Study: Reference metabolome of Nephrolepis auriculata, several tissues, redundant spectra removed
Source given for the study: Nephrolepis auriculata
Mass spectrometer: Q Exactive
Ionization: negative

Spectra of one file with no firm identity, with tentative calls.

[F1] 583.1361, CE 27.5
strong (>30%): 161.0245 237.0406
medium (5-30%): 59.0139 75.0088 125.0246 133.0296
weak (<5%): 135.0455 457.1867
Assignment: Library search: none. Ranked ion formulas (unconfirmed): C31H23N2O10- (92% of fragment height). Fragments with one fitting formula: 125.0246 C6H5O3-, 75.0088 C2H3O3-, 59.0139 C2H3O2-.

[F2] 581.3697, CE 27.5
strong (>30%): 229.1809 [C13H25O3-] 581.3698 [precursor]
medium (5-30%): 167.1441 [C11H19O-] 209.1547 [C13H21O2-] 215.1653 [C12H23O3-] 223.1705 [C14H23O2-] 233.1549 [C15H21O2-] 247.1704 [C16H23O2-] 251.1651 [C15H23O3-] 265.1806
Assignment: Tentative composition C32H53O9-.

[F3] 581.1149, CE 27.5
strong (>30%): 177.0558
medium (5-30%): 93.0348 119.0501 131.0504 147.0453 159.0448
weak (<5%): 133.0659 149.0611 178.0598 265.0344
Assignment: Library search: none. No confident formula. Fragments with one fitting formula: 131.0504 C9H7O-, 119.0501 C8H7O-, 93.0348 C6H5O-. Possible markers: 93.0348 (phenolate).

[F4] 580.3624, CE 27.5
strong (>30%): 281.2485 [C18H33O2-] 506.3249
medium (5-30%): 59.0138 [C2H3O2-] 78.9591 [O3P-] 80.9652 224.0692 [C7H15NO5P-] 282.2518 507.3275
weak (<5%): 61.9883 152.9958
Assignment: A weak lead: LPC 18:1, C26H52NO7P, [M+CH3COO]-.

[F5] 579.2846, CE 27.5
strong (>30%): 80.9652 [HO3S-] 579.2841 [precursor]
medium (5-30%): 71.0139 [C3H3O2-] 79.9574 94.9809 [CH3O3S-] 96.9602 [HO4S-] 148.9915 [C4H5O4S-] 164.9864 [C4H5O5S-] 225.0076 [C6H9O7S-] 281.2485 [C18H33O2-]
Assignment: Likely the lipid SQMG 18:2 (C27H48O11S, [M-H]-).

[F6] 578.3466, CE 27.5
strong (>30%): 279.2329 [C18H31O2-] 504.3099 [C25H47NO7P- loss of C3H6O2]
medium (5-30%): 59.0138 [C2H3O2-] 78.9591 [O3P-] 80.9652 224.0693 [C7H15NO5P-] 280.2359 505.3137
weak (<5%): 94.9809 168.0436
Assignment: Likely the lipid LPC 18:2 (C26H50NO7P, [M+CH3COO]-).

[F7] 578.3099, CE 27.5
strong (>30%): 78.9591 [O3P-] 578.3099 [precursor]
medium (5-30%): 96.9697 [H2O4P-] 152.9959 [C3H6O5P-] 171.0064 [C3H8O6P-]
weak (<5%): 268.0962
Assignment: Likely formula C27H50NO10P ([M-H]-, ion C27H49NO10P-).

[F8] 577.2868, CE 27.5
strong (>30%): 59.0138 [C2H3O2-] 71.0139 [C3H3O2-] 87.0452 [C4H7O2-] 89.0245 [C3H5O3-] 101.0245 [C4H5O3-] 163.0613 [C6H11O5-] 247.0822 [C10H15O7-] 269.1758 [C15H25O4-] 293.1758 [C17H25O4-]
medium (5-30%): 103.0402 [C4H7O3-]
Assignment: Tentative composition C27H45O13-.
